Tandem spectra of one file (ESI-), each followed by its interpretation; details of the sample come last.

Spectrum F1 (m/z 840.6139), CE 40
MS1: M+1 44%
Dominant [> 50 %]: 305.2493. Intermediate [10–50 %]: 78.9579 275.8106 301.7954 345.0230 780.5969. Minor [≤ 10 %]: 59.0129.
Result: Composition C47H87NO9P-; not identified further. A better scan would help confirm this. RT = 6.7 min

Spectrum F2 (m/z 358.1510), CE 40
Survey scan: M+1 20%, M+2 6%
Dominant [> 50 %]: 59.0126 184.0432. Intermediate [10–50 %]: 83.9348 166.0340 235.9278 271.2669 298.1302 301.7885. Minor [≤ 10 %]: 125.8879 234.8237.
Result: Likely metal adduct ion. RT = 6.7 min

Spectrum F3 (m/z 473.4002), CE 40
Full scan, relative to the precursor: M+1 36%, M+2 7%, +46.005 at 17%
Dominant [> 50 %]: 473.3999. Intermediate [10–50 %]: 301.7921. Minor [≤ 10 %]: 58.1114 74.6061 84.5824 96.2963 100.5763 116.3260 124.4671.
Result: Best ion formula, uncertain: C31H53O3-. A better scan would help confirm this. RT = 6.8 min

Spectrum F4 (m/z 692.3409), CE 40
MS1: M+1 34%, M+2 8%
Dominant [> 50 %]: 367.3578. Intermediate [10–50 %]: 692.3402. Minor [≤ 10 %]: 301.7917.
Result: Ranked ion formulas (unconfirmed): C32H55NO13P-, score 0.39. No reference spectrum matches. RT = 6.8 min

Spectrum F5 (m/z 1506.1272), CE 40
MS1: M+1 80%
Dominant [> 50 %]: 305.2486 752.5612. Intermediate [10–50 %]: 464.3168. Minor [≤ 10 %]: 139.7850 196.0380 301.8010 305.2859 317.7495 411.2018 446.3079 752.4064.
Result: Best ion formula, uncertain: C86H159N2O14P2-. This ion alone may not settle the call. Some main peaks are unassigned, so the spectrum may be mixed. RT = 6.9 min

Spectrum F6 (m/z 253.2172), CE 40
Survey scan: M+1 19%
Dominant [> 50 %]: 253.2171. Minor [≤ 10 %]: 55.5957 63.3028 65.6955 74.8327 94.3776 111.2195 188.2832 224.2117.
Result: Best ion formula, uncertain: C16H29O2-. A better scan would help confirm this. RT = 6.9 min

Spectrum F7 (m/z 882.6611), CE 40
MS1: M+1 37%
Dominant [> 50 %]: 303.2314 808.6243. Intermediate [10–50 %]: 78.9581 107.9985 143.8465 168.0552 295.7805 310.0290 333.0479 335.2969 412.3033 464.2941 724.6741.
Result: Best ion formula, uncertain: C50H93NO9P-. This ion alone may not settle the call. RT = 7.0 min

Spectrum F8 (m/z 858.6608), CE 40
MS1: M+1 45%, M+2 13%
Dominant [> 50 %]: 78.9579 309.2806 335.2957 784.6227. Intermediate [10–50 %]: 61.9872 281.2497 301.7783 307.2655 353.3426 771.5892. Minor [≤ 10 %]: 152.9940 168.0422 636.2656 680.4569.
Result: Composition C48H93NO9P-; not identified further. RT = 7.0 min

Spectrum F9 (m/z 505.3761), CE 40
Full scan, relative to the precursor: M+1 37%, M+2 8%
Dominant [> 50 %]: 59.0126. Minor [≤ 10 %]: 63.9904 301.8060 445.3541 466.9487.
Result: Ranked ion formulas (unconfirmed): C28H49N4O4-, score 0.19. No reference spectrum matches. RT = 7.2 min

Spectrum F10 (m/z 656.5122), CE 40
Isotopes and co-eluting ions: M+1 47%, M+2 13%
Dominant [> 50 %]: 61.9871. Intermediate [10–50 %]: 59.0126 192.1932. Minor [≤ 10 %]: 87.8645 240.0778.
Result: Likely inorganic or metal-containing ion. A better scan would help confirm this. RT = 7.3 min

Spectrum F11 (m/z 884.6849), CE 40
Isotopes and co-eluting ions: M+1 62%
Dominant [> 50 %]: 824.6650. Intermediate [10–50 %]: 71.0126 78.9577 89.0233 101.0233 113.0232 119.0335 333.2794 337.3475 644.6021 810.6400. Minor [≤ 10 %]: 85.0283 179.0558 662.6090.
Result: Composition C50H94NO11-; not identified further. RT = 7.3 min

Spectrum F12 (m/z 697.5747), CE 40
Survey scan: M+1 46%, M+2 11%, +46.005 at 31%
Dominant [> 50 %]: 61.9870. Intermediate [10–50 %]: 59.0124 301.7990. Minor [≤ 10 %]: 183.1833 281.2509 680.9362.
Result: Likely inorganic or metal-containing ion. RT = 7.3 min

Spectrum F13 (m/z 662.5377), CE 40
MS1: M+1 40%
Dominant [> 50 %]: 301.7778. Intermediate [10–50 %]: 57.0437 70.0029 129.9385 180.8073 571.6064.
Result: Likely inorganic or metal-containing ion. RT = 7.3 min

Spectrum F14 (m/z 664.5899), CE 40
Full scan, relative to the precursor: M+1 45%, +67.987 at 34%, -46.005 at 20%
Dominant [> 50 %]: 618.5837 [C40H76NO3- (CH2O2 lost)]. Intermediate [10–50 %]: 87.9689 108.0580 [C7H8O-•] 301.7732.
Result: Best ion formula, uncertain: C41H78NO5-. RT = 7.5 min

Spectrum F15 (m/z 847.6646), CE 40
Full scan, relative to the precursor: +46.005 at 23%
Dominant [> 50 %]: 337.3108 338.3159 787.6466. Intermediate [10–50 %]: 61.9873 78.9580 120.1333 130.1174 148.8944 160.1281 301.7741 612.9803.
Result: Best ion formula, uncertain: C47H93NO9P-. Likely class: Glycerophospholipids. The selected precursor is its M+1 isotope peak. RT = 7.6 min

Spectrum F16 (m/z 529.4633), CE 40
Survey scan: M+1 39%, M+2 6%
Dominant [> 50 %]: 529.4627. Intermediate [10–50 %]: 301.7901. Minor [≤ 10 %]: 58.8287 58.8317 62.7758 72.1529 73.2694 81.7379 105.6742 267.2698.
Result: Best ion formula, uncertain: C35H61O3-. RT = 7.6 min

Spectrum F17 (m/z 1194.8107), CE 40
Dominant [> 50 %]: 1134.7894 [C60H112NO18- (C2H4O2 lost)]. Intermediate [10–50 %]: 89.0236 [C3H5O3-] 101.0233 [C4H5O3-] 161.0453 [C6H9O5-] 179.0558 [C6H11O6-] 221.0669 [C8H13O7-] 810.6791. Minor [≤ 10 %]: 113.0232 126.0870 143.0344 [C6H7O4-] 263.0797 301.7698 301.8087 1028.3539.
Result: Ion C62H116NO20-, likely [M+CH3COO]- of C60H113NO18; structure open. Likely class: Sphingolipids. RT = 7.6 min.
Possible structures for C60H113NO18 [M+CH3COO]- (probability): 0.15 CCCCCCCCCCCCCC=CC(O)C(COC1OC(CO)C(OC2OC(CO)C(OC3OC(CO)C(O)C(O)C3O)C(O)C2O)C(O)C1O)NC(=O)CCCCCCCCCCCCCCCCCCCCCCC | 0.09 CCCCCCCCCCCCCC=CC(O)C(COC1OC(CO)C(O)C(OC2OC(CO)C(O)C(O)C2O)C1OC1OC(CO)C(O)C(O)C1O)NC(=O)CCCCCCCCCCCCCCCCCCCCCCC | 0.08 CCCCCCCCCCCCCC=CC(O)C(COC1OC(COC2OC(CO)C(OC3OC(CO)C(O)C(O)C3O)C(O)C2O)C(O)C(O)C1O)NC(=O)CCCCCCCCCCCCCCCCCCCCCCC | 0.06 iGb3Cer d18:1/24:0, CCCCCCCCCCCCCC=CC(O)C(COC1OC(CO)C(OC2OC(CO)C(O)C(OC3OC(CO)C(O)C(O)C3O)C2O)C(O)C1O)NC(=O)CCCCCCCCCCCCCCCCCCCCCCC | 0.62 other

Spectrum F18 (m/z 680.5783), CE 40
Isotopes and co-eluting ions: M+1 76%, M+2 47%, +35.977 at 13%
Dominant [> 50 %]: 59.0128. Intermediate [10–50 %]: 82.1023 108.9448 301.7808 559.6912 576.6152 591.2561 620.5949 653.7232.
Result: Likely inorganic or metal-containing ion. RT = 7.6 min

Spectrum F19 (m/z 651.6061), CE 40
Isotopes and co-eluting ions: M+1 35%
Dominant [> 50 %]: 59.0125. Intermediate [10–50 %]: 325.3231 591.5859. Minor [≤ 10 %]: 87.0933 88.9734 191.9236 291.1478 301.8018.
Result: Composition C40H79N2O4-; not identified further. A better scan would help confirm this. RT = 7.6 min

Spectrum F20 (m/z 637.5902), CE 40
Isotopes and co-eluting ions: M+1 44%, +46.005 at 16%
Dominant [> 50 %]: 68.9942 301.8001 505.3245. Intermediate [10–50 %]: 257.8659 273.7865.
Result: Likely inorganic or metal-containing ion. RT = 7.6 min

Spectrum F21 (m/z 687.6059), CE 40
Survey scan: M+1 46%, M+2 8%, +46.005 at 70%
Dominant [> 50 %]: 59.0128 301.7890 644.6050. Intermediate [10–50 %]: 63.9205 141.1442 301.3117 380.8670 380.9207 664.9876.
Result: Likely inorganic or metal-containing ion. A better scan would help confirm this. RT = 7.6 min

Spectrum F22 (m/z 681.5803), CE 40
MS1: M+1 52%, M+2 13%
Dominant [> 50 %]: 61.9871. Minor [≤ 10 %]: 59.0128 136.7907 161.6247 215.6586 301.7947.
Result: Likely inorganic or metal-containing ion. RT = 7.6 min

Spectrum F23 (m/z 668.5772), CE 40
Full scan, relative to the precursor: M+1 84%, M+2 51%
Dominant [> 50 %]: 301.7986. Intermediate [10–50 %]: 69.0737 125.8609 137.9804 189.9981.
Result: Likely inorganic or metal-containing ion. RT = 7.7 min

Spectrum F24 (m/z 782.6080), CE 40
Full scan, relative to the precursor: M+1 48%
Dominant [> 50 %]: 337.3111 [C22H41O2-]. Intermediate [10–50 %]: 78.9577 335.2956 [C22H39O2-] 363.3274 [C24H43O2-] 782.6085 [precursor]. Minor [≤ 10 %]: 140.0107 [C2H7NO4P-] 196.0370 281.2468 301.8060 337.2646 337.2747 337.3806 462.2996 [C23H45NO6P-] 464.3103.
Result: A weak lead: PE O-40:3, C45H86NO7P, [M-H]-. RT = 7.7 min

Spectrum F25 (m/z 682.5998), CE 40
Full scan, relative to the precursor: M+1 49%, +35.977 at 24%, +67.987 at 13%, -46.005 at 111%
Dominant [> 50 %]: 636.5917 [C40H78NO4- (CH2O2 lost)]. Intermediate [10–50 %]: 301.7798 309.3152 [C21H41O-]. Minor [≤ 10 %]: 59.0801 66.9593 201.8541 247.0626 263.2475 277.3166.
Result: Best ion formula, uncertain: C41H80NO6-. RT = 7.8 min

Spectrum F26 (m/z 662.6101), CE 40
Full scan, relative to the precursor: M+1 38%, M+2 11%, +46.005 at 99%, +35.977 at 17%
Dominant [> 50 %]: 662.6098 [precursor]. Intermediate [10–50 %]: 337.3476 [C23H45O-]. Minor [≤ 10 %]: 76.8928 235.2067 [C16H27O-] 237.2225 [C16H29O-] 264.2345 296.2587 [C18H34NO2-] 301.7738 301.8138 335.3326 365.3433 383.3535 [C24H47O3-] 408.3845 [C26H50NO2-] 424.3819.
Result: Ion C42H80NO4-, likely [M-H]- of C42H81NO4; structure open. Likely class: Fatty Acyls. RT = 7.8 min

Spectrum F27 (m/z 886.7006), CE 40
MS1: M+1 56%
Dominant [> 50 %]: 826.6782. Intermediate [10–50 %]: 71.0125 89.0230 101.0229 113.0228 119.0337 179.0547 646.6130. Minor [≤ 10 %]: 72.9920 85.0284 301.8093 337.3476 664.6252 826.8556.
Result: Composition C50H96NO11-; not identified further. RT = 7.8 min

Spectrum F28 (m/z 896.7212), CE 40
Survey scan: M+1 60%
Dominant [> 50 %]: 674.6442 [C44H84NO3-] 836.6963 [C50H94NO8- (C2H4O2 lost)]. Intermediate [10–50 %]: 71.0126 83.0240 89.0233 [C3H5O3-] 101.0232 113.0232 119.0338 301.7755 301.8152 418.4055 [C28H52NO-]. Minor [≤ 10 %]: 72.9921 [C2HO3-].
Result: A weak lead: HexCer 44:2;O2, C50H95NO8, [M+CH3COO]-. RT = 8.0 min

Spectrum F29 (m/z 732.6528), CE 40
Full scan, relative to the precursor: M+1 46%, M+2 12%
Dominant [> 50 %]: 59.0126 672.6301 [C44H82NO3- (C2H4O2 lost)]. Intermediate [10–50 %]: 83.0241 416.3896 [C28H50NO-] 418.4049 [C28H52NO-]. Minor [≤ 10 %]: 80.9159 301.8094 373.3473 [C26H45O-] 375.3642 384.0519 607.1833.
Result: Best ion formula, uncertain: C46H86NO5-. RT = 8.1 min

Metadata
Organism: Homo sapiens; Rickettsia parkeri
Acquired on: Thermo Q Exactive HF hybrid Orbitrap
Sample: strain: A549; time: 4 days; material: A549 cells; treatment: Rickettsia parkeri infection
Data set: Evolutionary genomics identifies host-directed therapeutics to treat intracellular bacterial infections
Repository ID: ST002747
